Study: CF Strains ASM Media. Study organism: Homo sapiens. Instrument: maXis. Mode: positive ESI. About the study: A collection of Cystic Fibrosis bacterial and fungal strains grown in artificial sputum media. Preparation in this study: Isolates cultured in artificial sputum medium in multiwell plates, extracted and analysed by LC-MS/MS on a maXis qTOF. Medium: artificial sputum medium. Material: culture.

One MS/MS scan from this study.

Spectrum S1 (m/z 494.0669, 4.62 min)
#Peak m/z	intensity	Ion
149.026	0.055
188.961	0.036
197.069	0.046
199.039	0.032
209.069	0.111
211.087	0.423
212.089	0.041
224.095	0.083	C11H15ClN3+
227.030	0.036
237.006	0.046
298.070	0.061	C14H14ClN3NaO+ (C9H5ClO3 lost)
299.082	0.062
300.082	0.034
303.104	0.060	C20H15O3+ (C3H4Cl2N3NaO lost)
317.085	0.032
327.073	0.089
331.107	0.098
332.110	0.121
333.120	0.033
344.079	0.072
345.083	0.056
358.389	0.033
359.102	1.000
360.105	0.188
361.107	0.034
458.086	0.052	C23H18ClN3NaO4+ (HCl lost)
480.061	0.034
494.063	0.103	C23H19Cl2N3NaO4+ (precursor)
Annotation: Tentatively Nc1cc(COc2c(Cl)cc(CC(N)C(=O)O)cc2Cl)c2oc(-c3ccccc3)nc2c1 (C23H19Cl2N3O4, [M+Na]+). A better scan would help confirm this.
Structure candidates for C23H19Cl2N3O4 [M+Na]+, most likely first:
- Nc1cc(COc2c(Cl)cc(CC(N)C(=O)O)cc2Cl)c2oc(-c3ccccc3)nc2c1 (0.50)
- other (0.50)
